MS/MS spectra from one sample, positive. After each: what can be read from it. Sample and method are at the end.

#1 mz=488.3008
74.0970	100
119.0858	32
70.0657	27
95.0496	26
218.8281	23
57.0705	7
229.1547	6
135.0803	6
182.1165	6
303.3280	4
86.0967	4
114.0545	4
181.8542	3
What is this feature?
Tentative formulas, best first: C28H42NO6+ (score 0.82, explains 63%). If C28H42NO6+: fragments: 135.0803 C9H11O+, 119.0858 C9H11+, 95.0496 C6H7O+, 57.0705 C4H9+. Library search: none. Retention time: 299 s.

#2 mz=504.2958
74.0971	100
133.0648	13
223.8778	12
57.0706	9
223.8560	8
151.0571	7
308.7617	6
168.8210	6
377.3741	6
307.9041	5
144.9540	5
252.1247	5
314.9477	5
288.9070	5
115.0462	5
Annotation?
Tentative composition C28H42NO7+. A better scan would help confirm this. Retention time: 301 s.
Peak formulas, by exact mass: 133.0648 C9H9O+; 74.0971 C4H12N+; 57.0706 C4H9+

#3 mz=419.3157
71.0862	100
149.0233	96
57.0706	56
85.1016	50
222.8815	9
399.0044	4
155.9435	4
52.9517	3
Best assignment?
Likely formula C26H42O4 ([M+H]+, ion C26H43O4+). Class: Benzene and substituted derivatives. Retention time: 301 s.
Peak formulas, by exact mass: 149.0233 C8H5O3+; 85.1016 C6H13+; 71.0862 C5H11+; 57.0706 C4H9+
Chance of each structure for C26H42O4 [M+H]+: Diisononyl phthalate, CC(C)CCCCCCOC(=O)c1ccccc1C(=O)OCCCCCCC(C)C: 30%; Bis(3,5,5-trimethylhexyl) phthalate, CC(CCOC(=O)c1ccccc1C(=O)OCCC(C)CC(C)(C)C)CC(C)(C)C: 5%; bis(2,4-dimethylheptyl) benzene-1,2-dicarboxylate, CCCC(C)CC(C)COC(=O)c1ccccc1C(=O)OCC(C)CC(C)CCC: 3%; not listed: 62%

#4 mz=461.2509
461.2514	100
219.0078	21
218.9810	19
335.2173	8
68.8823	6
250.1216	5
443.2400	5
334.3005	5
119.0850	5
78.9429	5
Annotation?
Tentative composition C24H38NaO7+. A better scan would help confirm this. Retention time: 306 s.

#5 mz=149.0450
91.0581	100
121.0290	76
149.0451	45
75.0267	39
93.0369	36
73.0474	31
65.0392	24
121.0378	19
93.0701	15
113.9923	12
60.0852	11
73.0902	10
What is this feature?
No formula scored well. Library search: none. Retention time: 307 s.

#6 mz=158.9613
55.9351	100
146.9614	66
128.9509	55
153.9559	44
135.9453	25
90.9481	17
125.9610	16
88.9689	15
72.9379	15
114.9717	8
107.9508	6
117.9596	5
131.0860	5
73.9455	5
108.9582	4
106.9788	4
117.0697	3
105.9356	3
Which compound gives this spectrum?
Likely inorganic or metal-containing ion. Retention time: 309 s.

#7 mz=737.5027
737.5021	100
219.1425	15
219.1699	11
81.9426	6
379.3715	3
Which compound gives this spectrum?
Tentative composition C36H74NaO13+. This ion alone may not settle the call. Retention time: 311 s.

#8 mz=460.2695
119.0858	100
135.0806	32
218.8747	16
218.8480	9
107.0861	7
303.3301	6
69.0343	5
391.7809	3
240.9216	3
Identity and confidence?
The ion is C26H38NO6+. A better scan would help confirm this. Retention time: 313 s.
Peak formulas, by exact mass: 135.0806 C9H11O+; 119.0858 C9H11+; 107.0861 C8H11+; 69.0343 C4H5O+

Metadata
Listed for the study as a whole: Botrytis cinerea, Bacillus subtilis
MS platform: Q Exactive HF
Study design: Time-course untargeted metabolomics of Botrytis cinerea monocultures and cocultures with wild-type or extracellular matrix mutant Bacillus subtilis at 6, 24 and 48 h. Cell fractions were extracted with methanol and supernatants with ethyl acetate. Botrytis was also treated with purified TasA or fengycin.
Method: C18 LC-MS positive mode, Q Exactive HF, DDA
Title: Botrytis-Bacillus - Interaction
Tags: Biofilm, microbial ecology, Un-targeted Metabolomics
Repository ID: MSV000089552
